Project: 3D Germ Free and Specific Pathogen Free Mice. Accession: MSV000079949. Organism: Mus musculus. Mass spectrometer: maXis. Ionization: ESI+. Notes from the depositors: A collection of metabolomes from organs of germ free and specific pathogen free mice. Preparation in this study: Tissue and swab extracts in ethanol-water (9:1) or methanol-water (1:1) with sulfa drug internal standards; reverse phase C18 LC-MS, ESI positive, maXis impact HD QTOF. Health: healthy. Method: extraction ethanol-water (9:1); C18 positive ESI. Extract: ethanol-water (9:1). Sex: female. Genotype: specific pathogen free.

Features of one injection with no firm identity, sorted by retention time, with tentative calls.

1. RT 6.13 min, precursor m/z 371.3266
81.078 / 7%
82.953 / 9%
94.074 / 6%
95.091 / 7%
97.108 / 6%
107.089 / 7%
109.110 / 6%
110.065 / 6%
112.118 / 6%
124.092 / 6%
127.043 / 7%
158.013 / 6%
177.078 / 7%
187.991 / 8%
199.054 / 5%
211.210 / 7%
215.097 / 12%
235.217 / 6%
256.952 / 5%
268.222 / 6%
268.264 / 100% = C17H34NO+ loss of C4H9NO2
269.264 / 29%
Call: Best ion formula, uncertain: C21H43N2O3+.

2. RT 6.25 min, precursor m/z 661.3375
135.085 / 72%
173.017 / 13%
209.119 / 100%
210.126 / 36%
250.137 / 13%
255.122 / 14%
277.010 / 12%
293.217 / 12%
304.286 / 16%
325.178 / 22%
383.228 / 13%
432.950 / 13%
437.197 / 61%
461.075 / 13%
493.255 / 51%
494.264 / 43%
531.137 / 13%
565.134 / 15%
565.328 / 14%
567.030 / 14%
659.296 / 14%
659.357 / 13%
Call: Best ion formula, uncertain: C39H49O9+. This scan alone may not settle the call.

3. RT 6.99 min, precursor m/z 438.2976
83.093 / 4%
84.087 / 5%
95.091 / 4%
97.135 / 5%
98.099 / 5%
100.076 / 4% = C5H10NO+
122.114 / 4%
140.074 / 4%
155.013 / 6%
201.007 / 4%
209.885 / 4%
225.109 / 4%
229.912 / 5%
266.286 / 100% = C18H36N+ loss of C3H9O6P
266.335 / 4%
267.289 / 16%
284.295 / 22% = C18H38NO+ loss of C3H7O5P
285.301 / 6%
338.258 / 4%
364.257 / 10%
420.285 / 10%
420.378 / 4%
Call: Ion formula C21H45NO6P+; adduct and structure open. This scan alone may not settle the call.

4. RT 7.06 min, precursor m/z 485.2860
84.092 / 10%
95.089 / 10%
98.991 / 23%
101.064 / 8%
103.083 / 10%
107.089 / 8%
145.093 / 8%
153.058 / 8%
155.013 / 8%
173.040 / 9%
187.173 / 8%
190.063 / 7%
201.069 / 9%
211.853 / 9%
239.244 / 7%
257.252 / 15%
279.132 / 7%
301.271 / 8%
313.275 / 100% = C19H37O3+ loss of C3H9O6P
314.276 / 18%
315.277 / 8%
354.973 / 7%
Call: Probably LPG 16:0, C22H45O9P, as [M+H]+.

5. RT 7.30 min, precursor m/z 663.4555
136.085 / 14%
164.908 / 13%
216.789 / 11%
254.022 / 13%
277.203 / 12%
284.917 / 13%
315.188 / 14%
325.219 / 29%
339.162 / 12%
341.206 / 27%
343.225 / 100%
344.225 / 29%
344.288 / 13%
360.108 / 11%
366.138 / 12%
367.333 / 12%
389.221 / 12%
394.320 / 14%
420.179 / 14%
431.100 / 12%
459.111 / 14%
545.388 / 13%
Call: Best ion formula, uncertain: C40H64NaO6+. This scan alone may not settle the call.

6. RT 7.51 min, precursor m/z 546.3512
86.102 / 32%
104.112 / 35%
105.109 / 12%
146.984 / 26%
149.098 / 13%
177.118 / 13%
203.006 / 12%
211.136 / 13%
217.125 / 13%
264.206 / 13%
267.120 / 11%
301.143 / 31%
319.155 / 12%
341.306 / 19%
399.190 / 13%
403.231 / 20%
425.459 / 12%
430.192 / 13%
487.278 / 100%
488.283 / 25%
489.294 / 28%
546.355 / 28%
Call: Tentatively the lipid LPC 18:0 (C26H54NO7P, [M+Na]+).

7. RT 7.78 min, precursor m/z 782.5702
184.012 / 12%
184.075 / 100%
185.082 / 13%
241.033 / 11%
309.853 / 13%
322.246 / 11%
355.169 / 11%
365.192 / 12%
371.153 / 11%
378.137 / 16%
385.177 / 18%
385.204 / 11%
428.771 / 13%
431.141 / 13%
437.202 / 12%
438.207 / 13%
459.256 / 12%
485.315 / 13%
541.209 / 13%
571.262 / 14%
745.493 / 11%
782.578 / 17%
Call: Likely formula C44H80NO8P ([M+H]+, ion C44H81NO8P+).

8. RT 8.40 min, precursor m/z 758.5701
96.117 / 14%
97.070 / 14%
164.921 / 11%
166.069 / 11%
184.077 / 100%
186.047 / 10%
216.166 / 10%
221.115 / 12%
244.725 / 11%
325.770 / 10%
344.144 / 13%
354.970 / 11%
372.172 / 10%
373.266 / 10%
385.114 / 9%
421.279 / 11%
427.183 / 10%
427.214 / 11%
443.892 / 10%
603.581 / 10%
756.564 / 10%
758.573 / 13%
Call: Probably PC 34:2, C42H80NO8P, as [M+H]+.

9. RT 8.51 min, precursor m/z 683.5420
109.108 / 3%
184.082 / 2%
254.175 / 2%
277.220 / 3%
293.214 / 2%
305.964 / 2%
328.708 / 3%
337.280 / 2%
349.269 / 4%
350.268 / 4%
351.250 / 13% = C19H36NaO4+
352.251 / 7%
353.266 / 100% = C19H38NaO4+
354.270 / 23%
355.269 / 5%
361.279 / 2%
362.194 / 2%
375.320 / 3%
418.283 / 3%
581.341 / 2%
666.315 / 2%
680.464 / 2%
Call: Best ion formula, uncertain: C38H76NaO8+. This scan alone may not settle the call.

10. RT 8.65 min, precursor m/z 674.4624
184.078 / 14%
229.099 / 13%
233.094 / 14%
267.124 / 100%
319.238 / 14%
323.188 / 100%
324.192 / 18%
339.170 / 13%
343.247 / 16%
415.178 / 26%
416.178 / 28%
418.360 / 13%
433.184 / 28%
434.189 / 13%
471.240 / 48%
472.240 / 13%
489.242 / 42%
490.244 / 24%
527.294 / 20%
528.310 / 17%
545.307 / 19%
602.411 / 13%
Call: Best ion formula, uncertain: C39H64NO8+. This scan alone may not settle the call.

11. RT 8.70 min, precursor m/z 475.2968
111.009 / 10%
180.905 / 8%
218.099 / 12%
250.937 / 10%
251.047 / 100% = C12H12O4P+
251.119 / 9%
252.052 / 13%
287.129 / 9%
301.150 / 12%
307.110 / 31% = C16H20O4P+ loss of C12H24
307.157 / 9%
308.115 / 30%
322.199 / 8%
361.267 / 8%
363.170 / 39% = C20H28O4P+ loss of C8H16
364.173 / 31%
373.896 / 10%
397.310 / 8%
399.226 / 10%
429.401 / 10%
472.355 / 9%
473.327 / 8%
Call: Likely formula C28H43O4P ([M+H]+, ion C28H44O4P+). Likely class: Organic phosphoric acids and derivatives.
Possible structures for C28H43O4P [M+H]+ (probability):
  CC(C)(C)CC(C)(C)c1ccc(OP(=O)(O)Oc2ccc(C(C)(C)CC(C)(C)C)cc2)cc1: 0.20
  bis(4-tert-butylphenyl) 2-ethylhexyl phosphate, CCCCC(CC)COP(=O)(Oc1ccc(C(C)(C)C)cc1)Oc1ccc(C(C)(C)C)cc1: 0.19
  2-hexyldecyl diphenyl phosphate, CCCCCCCCC(CCCCCC)COP(=O)(Oc1ccccc1)Oc1ccccc1: 0.04
  something else: 0.57

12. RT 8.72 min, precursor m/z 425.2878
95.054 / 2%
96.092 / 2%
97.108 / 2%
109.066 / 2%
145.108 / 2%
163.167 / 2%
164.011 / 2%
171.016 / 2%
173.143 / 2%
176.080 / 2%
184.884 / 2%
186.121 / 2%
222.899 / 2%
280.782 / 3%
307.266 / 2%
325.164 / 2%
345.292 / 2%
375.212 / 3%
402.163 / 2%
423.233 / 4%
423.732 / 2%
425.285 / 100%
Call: Best ion formula, uncertain: C22H42NaO6+. This ion alone may not settle the call.

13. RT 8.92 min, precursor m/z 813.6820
81.037 / 11%
142.054 / 9%
163.075 / 10% = C10H11O2+
164.931 / 10%
184.077 / 100% = C12H10NO+
184.112 / 19% = C13H14N+
185.079 / 10%
232.979 / 9%
307.197 / 10%
315.043 / 8%
378.984 / 9%
406.300 / 9%
422.268 / 10%
504.331 / 11%
517.357 / 9%
535.477 / 10%
541.348 / 10%
626.097 / 10%
627.531 / 11%
642.070 / 9%
811.622 / 11%
813.671 / 9%
Call: Probably SM 42:2;O2, C47H93N2O6P, as [M+H]+.

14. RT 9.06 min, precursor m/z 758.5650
86.109 / 12%
107.093 / 11%
124.083 / 12%
126.088 / 10%
184.075 / 100% = C12H10NO+
185.087 / 18%
255.135 / 13% = C10H24O5P+
288.150 / 10%
310.080 / 11%
343.182 / 11%
375.158 / 11%
391.286 / 12%
401.304 / 11% = C26H41O3+
463.187 / 11%
465.332 / 10% = C24H50O6P+
571.467 / 12%
590.100 / 11%
611.533 / 13%
637.000 / 10%
645.376 / 13%
755.523 / 12%
756.545 / 13%
Call: Best ion formula, uncertain: C42H81NO8P+.

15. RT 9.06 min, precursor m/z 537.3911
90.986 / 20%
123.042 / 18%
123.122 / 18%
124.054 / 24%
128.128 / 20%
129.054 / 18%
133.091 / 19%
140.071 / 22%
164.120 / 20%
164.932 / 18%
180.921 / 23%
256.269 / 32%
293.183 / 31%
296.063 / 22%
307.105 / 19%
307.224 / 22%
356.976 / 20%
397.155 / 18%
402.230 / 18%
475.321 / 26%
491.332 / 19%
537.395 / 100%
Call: Best ion formula, uncertain: C35H53O4+. This scan alone may not settle the call. Some main peaks are unassigned, so the spectrum may be mixed.

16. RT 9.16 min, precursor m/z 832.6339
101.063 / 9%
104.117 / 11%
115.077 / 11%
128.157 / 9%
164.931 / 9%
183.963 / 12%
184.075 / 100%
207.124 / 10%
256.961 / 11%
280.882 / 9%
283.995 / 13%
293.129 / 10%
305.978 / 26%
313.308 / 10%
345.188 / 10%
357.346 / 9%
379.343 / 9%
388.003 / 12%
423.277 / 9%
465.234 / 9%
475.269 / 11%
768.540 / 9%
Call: No confident formula. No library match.

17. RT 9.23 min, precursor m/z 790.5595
107.087 / 8%
121.073 / 15%
125.015 / 8%
133.092 / 7%
184.075 / 100% = C12H10NO+
184.110 / 10% = C6H19NO3P+
195.003 / 13%
209.083 / 8%
363.284 / 8%
364.904 / 8%
385.279 / 7%
413.063 / 7%
605.464 / 7%
607.589 / 8%
623.037 / 9%
646.515 / 8% = C36H73NO6P+ loss of C6H8O4
649.524 / 9%
650.538 / 9% = C39H72NO6+ loss of C3H9O4P
651.537 / 14%
652.545 / 11% = C39H75NO4P+ loss of C3H6O6
655.929 / 7%
790.551 / 9% = C42H81NO10P+ (precursor)
Call: Best ion formula, uncertain: C42H81NO10P+. Likely class: Glycerophospholipids.

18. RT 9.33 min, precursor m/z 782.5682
86.101 / 5%
98.987 / 7%
104.113 / 3%
184.076 / 100% = C12H10NO+
185.079 / 10%
219.151 / 3%
271.136 / 4%
272.152 / 3%
278.150 / 3%
333.260 / 3%
356.120 / 4%
365.260 / 3%
381.297 / 4%
399.326 / 3%
427.264 / 3%
431.231 / 4%
449.366 / 3%
510.273 / 3%
516.353 / 4%
728.537 / 4%
779.466 / 3%
782.566 / 12% = C44H81NO8P+ (precursor)
Call: Likely formula C44H80NO8P ([M+H]+, ion C44H81NO8P+). Likely class: Glycerophospholipids.

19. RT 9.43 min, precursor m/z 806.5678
98.989 / 7%
124.119 / 6%
125.013 / 7%
146.983 / 9%
180.221 / 6%
183.942 / 7%
184.076 / 100% = C12H10NO+
185.074 / 7%
186.080 / 6%
275.194 / 6%
283.998 / 8%
318.212 / 7%
341.304 / 6% = C21H41O3+
401.481 / 6%
455.349 / 6% = C23H52O6P+
621.476 / 13%
622.488 / 7%
624.492 / 6%
741.515 / 6%
744.484 / 7%
804.484 / 10%
806.565 / 17% = C46H81NO8P+ (precursor)
Call: Likely formula C46H80NO8P ([M+H]+, ion C46H81NO8P+). Likely class: Glycerophospholipids.

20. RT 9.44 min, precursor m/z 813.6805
85.105 / 6%
89.069 / 7%
93.073 / 6%
169.025 / 6%
170.053 / 6%
184.076 / 100% = C12H10NO+
185.080 / 10%
199.149 / 6% = C15H19+
208.014 / 6% = C9H7NO3P+
253.108 / 6%
264.275 / 6%
341.302 / 10%
386.235 / 6%
397.837 / 6%
410.276 / 6%
433.282 / 6% = C21H42N2O5P+
524.812 / 6%
537.497 / 6% = C33H65N2O3+
597.546 / 6%
627.542 / 15%
628.532 / 11%
631.629 / 6%
Call: Likely formula C47H93N2O6P ([M+H]+, ion C47H94N2O6P+). Likely class: Sphingolipids.

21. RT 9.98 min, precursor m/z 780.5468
146.988 / 15%
155.125 / 11%
171.119 / 8%
184.075 / 100% = C12H10NO+
200.121 / 10%
295.211 / 9%
376.217 / 9%
389.334 / 12%
390.308 / 12%
391.282 / 11%
391.322 / 9% = C25H43O3+
406.242 / 9%
413.268 / 15%
414.258 / 9%
535.355 / 11% = C29H53NaO5P+
537.385 / 9%
597.485 / 11%
597.578 / 9% = C38H77O4+ loss of C4H3NNaO4P
664.482 / 13%
722.485 / 29% = C39H72NaO8P+•
723.476 / 12%
780.549 / 32% = C42H80NNaO8P+ (precursor)
Call: Best ion formula, uncertain: C42H80NNaO8P+. This ion alone may not settle the call.

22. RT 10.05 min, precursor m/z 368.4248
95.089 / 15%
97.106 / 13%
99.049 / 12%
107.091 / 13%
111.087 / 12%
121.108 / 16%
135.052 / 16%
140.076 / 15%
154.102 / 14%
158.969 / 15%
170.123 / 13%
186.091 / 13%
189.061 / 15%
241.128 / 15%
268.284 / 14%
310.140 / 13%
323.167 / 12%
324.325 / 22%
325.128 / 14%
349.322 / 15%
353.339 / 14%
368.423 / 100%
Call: Best ion formula, uncertain: C25H54N+. Some main peaks are unassigned, so the spectrum may be mixed.
